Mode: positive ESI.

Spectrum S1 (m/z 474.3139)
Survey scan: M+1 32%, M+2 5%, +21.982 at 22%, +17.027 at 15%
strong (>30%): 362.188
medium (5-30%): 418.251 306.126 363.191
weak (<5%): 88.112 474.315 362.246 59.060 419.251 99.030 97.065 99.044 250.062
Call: Tentative composition C28H45NO3P+. Class: Benzene and substituted derivatives. Retention 277 s. Collision energy 30.
Assigned peaks: 88.112 C5H14N+; 362.188 C20H29NO3P+; 418.251 C24H37NO3P+ (C4H8 lost); 474.315 C28H45NO3P+ precursor
Possible structures for C28H44NO3P [M+H]+ (probability): CC(C)(C)c1ccc(OP(N)(=O)Oc2ccc(C(C)(C)C)cc2C(C)(C)C)c(C(C)(C)C)c1 (in silico): 18%; not listed: 82%

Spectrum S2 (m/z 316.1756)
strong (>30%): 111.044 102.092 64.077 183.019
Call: Tentative composition C15H26NO6+. The spectrum may be mixed. Retention 276 s. Collision energy 30.
Assigned peaks: 102.092 C5H12NO+; 111.044 C6H7O2+

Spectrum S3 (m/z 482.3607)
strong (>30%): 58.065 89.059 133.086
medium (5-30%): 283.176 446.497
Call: Tentative composition C26H53KNO4+. This ion alone may not settle the call. The spectrum may be mixed. Retention 276 s. Collision energy 30.
Assigned peaks: 58.065 C3H8N+

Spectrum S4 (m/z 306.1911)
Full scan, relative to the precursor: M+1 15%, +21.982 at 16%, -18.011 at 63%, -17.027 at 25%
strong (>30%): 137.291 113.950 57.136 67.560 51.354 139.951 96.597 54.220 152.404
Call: Tentative composition C14H28NO6+. This scan alone may not settle the call. Much of the strong signal is not assigned to this ion. Retention 277 s. Collision energy 30.

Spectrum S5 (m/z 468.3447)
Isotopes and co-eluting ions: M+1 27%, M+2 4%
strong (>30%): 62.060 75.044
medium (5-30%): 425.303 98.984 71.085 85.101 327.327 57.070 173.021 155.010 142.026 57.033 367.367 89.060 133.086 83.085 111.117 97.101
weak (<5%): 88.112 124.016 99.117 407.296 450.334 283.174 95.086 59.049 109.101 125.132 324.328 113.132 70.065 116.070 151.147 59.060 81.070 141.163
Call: Tentatively the lipid LPE O-18:0 (C23H50NO6P, [M+H]+). Retention 278 s. Collision energy 30.
Assigned peaks: 57.033 C3H5O+; 57.070 C4H9+; 62.060 C2H8NO+; 71.085 C5H11+; 75.044 C3H7O2+; 83.085 C6H11+; 85.101 C6H13+; 88.112 C5H14N+; 97.101 C7H13+; 98.984 H4O4P+; 111.117 C8H15+; 124.016 C2H7NO3P+; 142.026 C2H9NO4P+; 155.010 C3H8O5P+; 173.021 C3H10O6P+

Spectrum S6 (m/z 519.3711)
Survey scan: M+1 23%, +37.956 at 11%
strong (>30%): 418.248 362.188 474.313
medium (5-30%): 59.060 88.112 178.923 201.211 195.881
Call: Mass differences fit C2H7N to 474.313. Low-mass fragments fit 88.112 C5H14N+, 59.060 C2H7N2+. Retention 277 s. Collision energy 30.

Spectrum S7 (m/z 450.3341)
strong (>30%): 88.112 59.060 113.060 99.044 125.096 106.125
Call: Tentative composition C23H49NO5P+. This ion alone may not settle the call. The spectrum may be mixed. Retention 277 s. Collision energy 30.
Assigned peaks: 88.112 C5H14N+; 99.044 C5H7O2+; 113.060 C6H9O2+; 125.096 C8H13O+

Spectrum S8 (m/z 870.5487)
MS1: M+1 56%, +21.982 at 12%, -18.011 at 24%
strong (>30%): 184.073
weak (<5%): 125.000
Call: Tentative composition C46H81NO12P+. Retention 278 s. Collision energy 30.
Assigned peaks: 184.073 C5H15NO4P+
Possible structures (probability): CCCCCC(O)C=CC1C(=O)CC(O)C1CCCCCCC(=O)OC(COC(=O)CCCCCCCCc1oc(CCC)c(C)c1C)COP(=O)(O)OCC[N+](C)(C)C as [M+H]+: 15%; CCCCCC(O)C=CC1C(=O)CC(O)C1CCCCCCC(=O)OCC(COP(=O)(O)OCC[N+](C)(C)C)OC(=O)CCCCCCCCc1oc(CCC)c(C)c1C as [M+H]+: 8%; CCC=CCC(C=CC1C2CC(OO2)C1CC=CCCCC(=O)OC(COC(=O)CCCCCCCC=CCCCCCCCC)COP(=O)([O-])OCC[N+](C)(C)C)OO as [M+H]+: 3%; not listed: 74%

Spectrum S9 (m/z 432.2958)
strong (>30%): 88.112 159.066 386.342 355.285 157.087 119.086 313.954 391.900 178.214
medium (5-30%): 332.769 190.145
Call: Tentative composition C22H42NO7+. This scan alone may not settle the call. The spectrum may be mixed. Retention 277 s. Collision energy 30.

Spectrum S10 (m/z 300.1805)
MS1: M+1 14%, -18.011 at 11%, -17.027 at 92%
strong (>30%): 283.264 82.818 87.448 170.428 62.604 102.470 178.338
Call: Tentative composition C15H26NO5+. This scan alone may not settle the call. Much of the strong signal is not assigned to this ion. Retention 277 s. Collision energy 30.

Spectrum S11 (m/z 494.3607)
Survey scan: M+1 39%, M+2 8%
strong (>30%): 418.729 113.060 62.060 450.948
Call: Tentative composition C27H53KNO4+. This ion alone may not settle the call. Much of the strong signal is not assigned to this ion. Retention 277 s. Collision energy 30.

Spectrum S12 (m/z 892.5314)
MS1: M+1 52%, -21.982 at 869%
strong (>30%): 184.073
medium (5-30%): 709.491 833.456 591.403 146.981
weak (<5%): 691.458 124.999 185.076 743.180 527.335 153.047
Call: Tentative composition C46H80NNaO12P+. This ion alone may not settle the call. Retention 276 s. Collision energy 30.
Assigned peaks: 146.981 C2H5NaO4P+; 709.491 C42H71NaO5P+; 833.456 C43H71NaO12P+ (C3H9N lost)

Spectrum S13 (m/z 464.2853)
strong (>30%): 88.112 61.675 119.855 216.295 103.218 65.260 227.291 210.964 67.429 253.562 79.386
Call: Tentative composition C22H42NO9+. This ion alone may not settle the call. Much of the strong signal is not assigned to this ion. The spectrum may be mixed. Retention 276 s. Collision energy 30.

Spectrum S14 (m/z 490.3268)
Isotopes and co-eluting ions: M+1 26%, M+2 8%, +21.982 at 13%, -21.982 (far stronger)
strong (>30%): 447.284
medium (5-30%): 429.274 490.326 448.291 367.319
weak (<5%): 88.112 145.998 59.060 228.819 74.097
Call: Probably LPE O-18:0, C23H50NO6P, as [M+Na]+. Retention 275 s. Collision energy 30.
Assigned peaks: 88.112 C5H14N+; 145.998 C2H6NNaO3P+; 429.274 C21H43NaO5P+ (C2H7NO lost); 447.284 C21H45NaO6P+ (C2H5N lost); 490.326 C23H50NNaO6P+ precursor

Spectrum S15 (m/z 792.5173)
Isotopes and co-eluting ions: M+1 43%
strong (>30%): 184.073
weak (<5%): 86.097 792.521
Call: Tentatively the lipid PC 36:7;O (C44H74NO9P, [M+H]+). Retention 275 s. Collision energy 30.
Assigned peaks: 184.073 C5H15NO4P+; 792.521 C44H75NO9P+ precursor

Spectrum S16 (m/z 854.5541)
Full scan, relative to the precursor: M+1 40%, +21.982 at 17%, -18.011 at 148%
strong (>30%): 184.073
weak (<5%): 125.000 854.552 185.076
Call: Tentative composition C46H81NO11P+. Retention 276 s. Collision energy 30.
Assigned peaks: 184.073 C5H15NO4P+; 854.552 C46H81NO11P+ precursor

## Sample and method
Sample origin: Caenorhabditis elegans
MS platform: Thermo Orbitrap ID-X Tribrid
Study design: Lipidomics of C. elegans comparing wild type, osm-8 null mutants and osm-8; ptr-23 double mutants grown under isotonic conditions. The study asks how skin-expressed osm-8 and ptr-23 alter lysosomal lipids such as BMP.
Sample metadata: method: positive mode lipidomics, C18; genotype: wild type; material: whole worms (day 1 adults); time: day 1 adult; medium: NGM plates with OP50, 51 mM NaCl
Data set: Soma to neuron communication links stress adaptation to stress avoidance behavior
